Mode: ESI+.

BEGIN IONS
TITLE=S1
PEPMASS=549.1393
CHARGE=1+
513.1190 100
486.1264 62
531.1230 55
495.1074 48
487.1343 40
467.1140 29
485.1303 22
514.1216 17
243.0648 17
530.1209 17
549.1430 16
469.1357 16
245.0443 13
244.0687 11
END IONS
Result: Ion C29H25O11+, likely [M+H]+ of C29H24O11; structure open. Retention 5.1 min.

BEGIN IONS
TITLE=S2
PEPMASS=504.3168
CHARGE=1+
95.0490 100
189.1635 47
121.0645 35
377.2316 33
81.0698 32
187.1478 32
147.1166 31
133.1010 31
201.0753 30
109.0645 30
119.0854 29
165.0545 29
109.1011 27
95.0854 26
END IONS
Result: Ion C25H46NO9+, likely [M+NH4]+ of C25H42O9; structure open. Another ion of the same compound would help confirm this. Retention 5.3 min.
Annotated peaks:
  81.0698 C6H9+
  95.0490 C6H7O+
  95.0854 C7H11+
  109.0645 C7H9O+
  109.1011 C8H13+
  119.0854 C9H11+
  121.0645 C8H9O+
  133.1010 C10H13+
  147.1166 C11H15+
  165.0545 C9H9O3+
  187.1478 C14H19+
  189.1635 C14H21+
  201.0753 C9H13O5+
  377.2316 C22H33O5+

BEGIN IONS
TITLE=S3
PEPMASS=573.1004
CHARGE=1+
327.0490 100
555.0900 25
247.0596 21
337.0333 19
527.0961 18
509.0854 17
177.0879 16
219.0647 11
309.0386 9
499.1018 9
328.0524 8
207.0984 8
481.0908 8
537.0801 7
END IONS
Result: Best ion formula, uncertain: C30H21O12+. Retention 5.3 min.
Annotated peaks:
  219.0647 C12H11O4+
  247.0596 C13H11O5+
  309.0386 C17H9O6+
  327.0490 C17H11O7+
  481.0908 C28H17O8+ (C2H4O4 lost)
  499.1018 C28H19O9+ (C2H2O3 lost)
  509.0854 C29H17O9+ (CH2O2 + H2O lost)
  527.0961 C29H19O10+ (CH2O2 lost)
  537.0801 C30H17O10+ (2 H2O lost)
  555.0900 C30H19O11+ (H2O lost)

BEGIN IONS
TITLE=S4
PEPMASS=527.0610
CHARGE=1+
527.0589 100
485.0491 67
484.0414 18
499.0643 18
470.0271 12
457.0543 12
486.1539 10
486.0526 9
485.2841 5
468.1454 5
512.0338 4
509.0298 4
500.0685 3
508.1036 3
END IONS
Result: Formula candidates: C23H20NaO11S+, score 0.08. Retention 5.5 min.

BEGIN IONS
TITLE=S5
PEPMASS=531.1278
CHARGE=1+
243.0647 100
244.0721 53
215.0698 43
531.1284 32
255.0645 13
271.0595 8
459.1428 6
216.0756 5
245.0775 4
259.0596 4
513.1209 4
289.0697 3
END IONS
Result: Best ion formula, uncertain: C29H23O10+. Retention 6.1 min.
Annotated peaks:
  215.0698 C13H11O3+
  243.0647 C14H11O4+
  244.0721 C14H12O4+•
  255.0645 C15H11O4+
  271.0595 C15H11O5+
  459.1428 C27H23O7+ (C2O3 lost)
  531.1284 C29H23O10+ (precursor)
Chance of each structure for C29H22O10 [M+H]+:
  Ustilaginoidin O, Cc1oc2cc3c(-c4c(O)cc(O)c5c(O)c6c(cc45)OC(C)CC6=O)c(=O)cc(O)c3c(O)c2c(O)c1C (12%)
  other (88%)

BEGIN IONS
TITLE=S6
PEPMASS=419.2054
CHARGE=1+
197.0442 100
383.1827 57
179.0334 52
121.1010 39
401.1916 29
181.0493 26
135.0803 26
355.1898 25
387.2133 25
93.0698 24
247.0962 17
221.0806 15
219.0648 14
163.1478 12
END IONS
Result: Ion C23H31O7+, likely [M+H]+ of C23H30O7; structure open. Retention 6.2 min.
Annotated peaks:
  93.0698 C7H9+
  121.1010 C9H13+
  135.0803 C9H11O+
  163.1478 C12H19+
  179.0334 C9H7O4+
  181.0493 C9H9O4+
  197.0442 C9H9O5+
  219.0648 C12H11O4+
  221.0806 C12H13O4+
  247.0962 C14H15O4+
  355.1898 C22H27O4+ (CH2O2 + H2O lost)

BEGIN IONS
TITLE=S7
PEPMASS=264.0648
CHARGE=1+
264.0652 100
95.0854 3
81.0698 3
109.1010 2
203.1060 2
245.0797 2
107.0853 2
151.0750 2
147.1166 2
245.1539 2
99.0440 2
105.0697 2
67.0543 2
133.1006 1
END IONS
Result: Low-mass fragments fit 151.0750 C9H11O2+, 109.1010 C8H13+, 107.0853 C8H11+, 105.0697 C8H9+, 99.0440 C5H7O2+, 95.0854 C7H11+, 81.0698 C6H9+, 67.0543 C5H7+. Retention 6.4 min.

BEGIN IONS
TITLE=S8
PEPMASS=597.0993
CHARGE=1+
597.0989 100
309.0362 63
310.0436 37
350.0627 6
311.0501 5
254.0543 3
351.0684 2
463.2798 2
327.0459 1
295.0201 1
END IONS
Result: Best ion formula, uncertain: C30H22NaO12+. Retention 6.5 min.
Annotated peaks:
  309.0362 C15H10NaO6+
  310.0436 C15H11NaO6+•
  597.0989 C30H22NaO12+ (precursor)

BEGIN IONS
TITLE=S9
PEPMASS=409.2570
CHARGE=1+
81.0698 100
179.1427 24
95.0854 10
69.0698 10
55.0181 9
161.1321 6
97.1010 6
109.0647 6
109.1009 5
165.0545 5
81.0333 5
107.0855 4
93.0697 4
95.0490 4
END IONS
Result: Best ion formula, uncertain: C23H37O6+. Retention 6.7 min.
Annotated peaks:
  55.0181 C3H3O+
  69.0698 C5H9+
  81.0333 C5H5O+
  81.0698 C6H9+
  93.0697 C7H9+
  95.0490 C6H7O+
  95.0854 C7H11+
  97.1010 C7H13+
  107.0855 C8H11+
  109.0647 C7H9O+
  109.1009 C8H13+
  161.1321 C12H17+
  165.0545 C9H9O3+
  179.1427 C12H19O+

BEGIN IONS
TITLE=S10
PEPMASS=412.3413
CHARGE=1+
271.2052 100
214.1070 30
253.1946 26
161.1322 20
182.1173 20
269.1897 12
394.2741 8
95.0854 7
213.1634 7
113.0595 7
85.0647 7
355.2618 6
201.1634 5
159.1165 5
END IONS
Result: Low-mass fragments fit 161.1322 C12H17+, 159.1165 C12H15+, 113.0595 C6H9O2+, 95.0854 C7H11+, 85.0647 C5H9O+. Formula candidates: C24H46NO4+, score 0.14. Retention 6.8 min.

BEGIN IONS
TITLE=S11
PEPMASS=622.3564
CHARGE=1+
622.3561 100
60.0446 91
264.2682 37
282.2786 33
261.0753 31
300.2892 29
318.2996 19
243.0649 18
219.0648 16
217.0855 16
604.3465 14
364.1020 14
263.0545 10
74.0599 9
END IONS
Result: Best ion formula, uncertain: C33H52NO10+. Retention 7.0 min.
Annotated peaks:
  60.0446 C2H6NO+
  74.0599 C3H8NO+
  217.0855 C13H13O3+
  219.0648 C12H11O4+
  243.0649 C14H11O4+
  261.0753 C14H13O5+
  263.0545 C13H11O6+
  264.2682 C18H34N+
  282.2786 C18H36NO+
  300.2892 C18H38NO2+
  318.2996 C18H40NO3+
  364.1020 C17H18NO8+
  604.3465 C33H50NO9+ (H2O lost)
  622.3561 C33H52NO10+ (precursor)

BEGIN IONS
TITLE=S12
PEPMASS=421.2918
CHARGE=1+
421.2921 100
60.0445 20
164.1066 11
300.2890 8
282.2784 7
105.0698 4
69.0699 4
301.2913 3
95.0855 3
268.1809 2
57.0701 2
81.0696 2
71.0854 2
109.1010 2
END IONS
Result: Low-mass fragments fit 164.1066 C10H14NO+, 109.1010 C8H13+, 105.0698 C8H9+, 95.0855 C7H11+, 81.0696 C6H9+, 71.0854 C5H11+, 69.0699 C5H9+, 60.0445 C2H6NO+, 57.0701 C4H9+. Retention 7.2 min.

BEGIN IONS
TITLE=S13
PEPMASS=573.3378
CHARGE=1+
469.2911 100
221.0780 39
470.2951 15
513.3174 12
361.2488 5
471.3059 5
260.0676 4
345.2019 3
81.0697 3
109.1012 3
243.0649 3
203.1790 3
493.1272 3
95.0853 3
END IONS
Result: Best ion formula, uncertain: C31H50NaO8+. Retention 7.3 min.
Annotated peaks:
  221.0780 C10H14NaO4+
  361.2488 C24H34NaO+
  469.2911 C27H42NaO5+
  471.3059 C27H44NaO5+
  513.3174 C29H46NaO6+ (C2H4O2 lost)

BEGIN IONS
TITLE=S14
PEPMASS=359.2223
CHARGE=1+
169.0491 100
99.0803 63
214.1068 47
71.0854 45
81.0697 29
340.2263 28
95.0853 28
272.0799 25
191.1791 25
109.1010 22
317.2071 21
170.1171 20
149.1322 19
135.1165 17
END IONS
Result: Low-mass fragments fit 170.1171 C9H16NO2+, 169.0491 C8H9O4+, 149.1322 C11H17+, 135.1165 C10H15+, 109.1010 C8H13+, 99.0803 C6H11O+, 95.0853 C7H11+, 81.0697 C6H9+, 71.0854 C5H11+. Retention 7.7 min.

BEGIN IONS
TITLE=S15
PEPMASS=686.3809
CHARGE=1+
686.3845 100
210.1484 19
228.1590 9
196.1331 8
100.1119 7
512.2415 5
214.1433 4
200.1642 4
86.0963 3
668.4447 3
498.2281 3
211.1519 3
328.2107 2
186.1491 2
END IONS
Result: Low-mass fragments fit 100.1119 C6H14N+, 86.0963 C5H12N+. Retention 7.9 min.

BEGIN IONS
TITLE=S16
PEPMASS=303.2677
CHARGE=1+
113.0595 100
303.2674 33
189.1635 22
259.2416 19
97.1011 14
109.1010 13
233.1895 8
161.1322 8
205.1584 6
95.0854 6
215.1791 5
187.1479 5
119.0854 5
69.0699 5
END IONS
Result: The ion is C21H35O+. Retention 8.0 min.

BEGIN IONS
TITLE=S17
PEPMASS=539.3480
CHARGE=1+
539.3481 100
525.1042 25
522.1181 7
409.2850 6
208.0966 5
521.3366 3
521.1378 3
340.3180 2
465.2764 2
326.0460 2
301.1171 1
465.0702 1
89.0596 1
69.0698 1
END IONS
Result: Mass differences fit H2O to 521.3366. Low-mass fragments fit 89.0596 C4H9O2+. Retention 8.1 min.

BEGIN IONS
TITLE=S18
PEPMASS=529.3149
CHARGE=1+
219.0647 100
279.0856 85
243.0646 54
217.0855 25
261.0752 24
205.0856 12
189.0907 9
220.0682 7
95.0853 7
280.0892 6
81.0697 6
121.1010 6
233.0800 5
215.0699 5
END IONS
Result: Best ion formula, uncertain: C31H45O7+. Retention 8.4 min.
Annotated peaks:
  81.0697 C6H9+
  95.0853 C7H11+
  121.1010 C9H13+
  189.0907 C12H13O2+
  205.0856 C12H13O3+
  215.0699 C13H11O3+
  217.0855 C13H13O3+
  219.0647 C12H11O4+
  233.0800 C13H13O4+
  243.0646 C14H11O4+
  261.0752 C14H13O5+
  279.0856 C14H15O6+
Chance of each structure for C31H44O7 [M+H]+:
  Milbemycin A3, CC1=CCC2CC(CC3(CCC(C)C(C)O3)O2)OC(=O)C2C=C(C)C(O)C3OCC(=CC=CC(C)C1)C23O (11%)
  other (89%)

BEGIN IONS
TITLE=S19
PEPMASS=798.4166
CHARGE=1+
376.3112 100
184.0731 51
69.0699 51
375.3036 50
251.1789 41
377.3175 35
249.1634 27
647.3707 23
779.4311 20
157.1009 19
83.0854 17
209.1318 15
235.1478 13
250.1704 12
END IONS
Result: Low-mass fragments fit 157.1009 C12H13+, 83.0854 C6H11+, 69.0699 C5H9+. Retention 8.6 min.

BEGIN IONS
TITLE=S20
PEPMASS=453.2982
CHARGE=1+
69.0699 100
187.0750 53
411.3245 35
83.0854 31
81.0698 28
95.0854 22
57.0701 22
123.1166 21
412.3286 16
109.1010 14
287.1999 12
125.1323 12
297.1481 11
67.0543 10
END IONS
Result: Low-mass fragments fit 125.1323 C9H17+, 123.1166 C9H15+, 109.1010 C8H13+, 95.0854 C7H11+, 83.0854 C6H11+, 81.0698 C6H9+, 69.0699 C5H9+, 67.0543 C5H7+, 57.0701 C4H9+. Retention 8.9 min.

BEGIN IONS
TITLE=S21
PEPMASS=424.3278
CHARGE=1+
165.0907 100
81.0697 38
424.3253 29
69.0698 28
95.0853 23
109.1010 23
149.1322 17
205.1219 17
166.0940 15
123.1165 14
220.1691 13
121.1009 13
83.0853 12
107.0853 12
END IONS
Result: Best ion formula, uncertain: C29H43O2+. The selected precursor is its M+1 isotope peak. Retention 9.1 min.

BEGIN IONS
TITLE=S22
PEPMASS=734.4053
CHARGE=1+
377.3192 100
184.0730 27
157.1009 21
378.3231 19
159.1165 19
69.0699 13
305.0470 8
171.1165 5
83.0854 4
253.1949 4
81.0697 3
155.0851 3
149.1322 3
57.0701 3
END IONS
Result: Low-mass fragments fit 159.1165 C12H15+, 157.1009 C12H13+, 69.0699 C5H9+. Formula candidates: C34H60N3O14+, score 0.49. Retention 9.3 min.

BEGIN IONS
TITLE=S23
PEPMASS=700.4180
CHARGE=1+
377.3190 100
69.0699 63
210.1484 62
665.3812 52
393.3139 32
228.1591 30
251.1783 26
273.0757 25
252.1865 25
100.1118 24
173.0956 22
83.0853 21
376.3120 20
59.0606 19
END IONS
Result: Mass differences fit H2O + NH3 to 665.3812, C12H20O10 to 376.3120. Low-mass fragments fit 100.1118 C6H14N+, 83.0853 C6H11+, 69.0699 C5H9+, 59.0606 C2H7N2+. Retention 9.4 min.

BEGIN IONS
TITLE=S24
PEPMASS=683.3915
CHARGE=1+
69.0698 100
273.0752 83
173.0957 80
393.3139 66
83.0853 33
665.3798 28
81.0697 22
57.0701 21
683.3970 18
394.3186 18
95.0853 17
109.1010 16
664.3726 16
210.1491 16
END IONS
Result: Mass differences fit H2O to 665.3798. Low-mass fragments fit 109.1010 C8H13+, 95.0853 C7H11+, 83.0853 C6H11+, 81.0697 C6H9+, 69.0698 C5H9+, 57.0701 C4H9+. Retention 9.4 min.

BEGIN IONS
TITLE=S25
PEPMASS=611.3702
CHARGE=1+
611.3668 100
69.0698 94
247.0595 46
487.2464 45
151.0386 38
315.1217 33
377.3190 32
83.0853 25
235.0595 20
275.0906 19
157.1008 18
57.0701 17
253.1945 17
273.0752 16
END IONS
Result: Low-mass fragments fit 157.1008 C12H13+, 83.0853 C6H11+, 69.0698 C5H9+, 57.0701 C4H9+. Formula candidates: C40H51O5+, score 0.16. Retention 9.4 min.

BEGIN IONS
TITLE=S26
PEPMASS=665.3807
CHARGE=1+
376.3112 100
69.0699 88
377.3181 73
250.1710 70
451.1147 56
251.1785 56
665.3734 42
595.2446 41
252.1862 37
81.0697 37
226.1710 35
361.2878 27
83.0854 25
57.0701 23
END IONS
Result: Low-mass fragments fit 83.0854 C6H11+, 81.0697 C6H9+, 69.0699 C5H9+, 57.0701 C4H9+. Retention 9.4 min.

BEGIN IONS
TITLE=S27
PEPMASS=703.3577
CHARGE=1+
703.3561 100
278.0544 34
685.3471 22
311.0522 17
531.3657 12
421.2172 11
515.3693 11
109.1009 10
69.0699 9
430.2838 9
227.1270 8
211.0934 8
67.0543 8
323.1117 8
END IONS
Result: Mass differences fit H2O to 685.3471. Low-mass fragments fit 109.1009 C8H13+, 69.0699 C5H9+, 67.0543 C5H7+. Retention 9.5 min.

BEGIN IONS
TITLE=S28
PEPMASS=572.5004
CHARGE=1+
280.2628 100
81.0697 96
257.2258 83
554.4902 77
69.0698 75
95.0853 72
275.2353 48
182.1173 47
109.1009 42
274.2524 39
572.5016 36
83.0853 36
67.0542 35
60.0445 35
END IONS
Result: Best ion formula, uncertain: C37H66NO3+. Retention 9.7 min.
Annotated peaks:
  60.0445 C2H6NO+
  67.0542 C5H7+
  69.0698 C5H9+
  81.0697 C6H9+
  83.0853 C6H11+
  95.0853 C7H11+
  109.1009 C8H13+
  182.1173 C10H16NO2+
  257.2258 C19H29+
  274.2524 C19H32N+
  280.2628 C18H34NO+
  554.4902 C37H64NO2+ (H2O lost)
  572.5016 C37H66NO3+ (precursor)

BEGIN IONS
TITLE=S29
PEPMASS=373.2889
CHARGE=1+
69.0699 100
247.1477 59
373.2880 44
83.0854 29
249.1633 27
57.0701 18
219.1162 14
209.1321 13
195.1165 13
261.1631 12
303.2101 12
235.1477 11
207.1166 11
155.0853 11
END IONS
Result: Formula candidates: C28H37+, score 0.63. Assuming C28H37+: fragment formulas: 303.2101 C23H27+, 261.1631 C20H21+, 249.1633 C19H21+, 247.1477 C19H19+, 235.1477 C18H19+, 219.1162 C17H15+, 209.1321 C16H17+, 207.1166 C16H15+, 195.1165 C15H15+, 155.0853 C12H11+, 83.0854 C6H11+, 69.0699 C5H9+, 57.0701 C4H9+. Retention 9.9 min.

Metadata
Source: Alternaria
MS platform: Q Exactive
This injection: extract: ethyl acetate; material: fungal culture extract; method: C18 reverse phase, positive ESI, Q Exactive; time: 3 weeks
Title: Chemical and Genetic Fungal Diversity
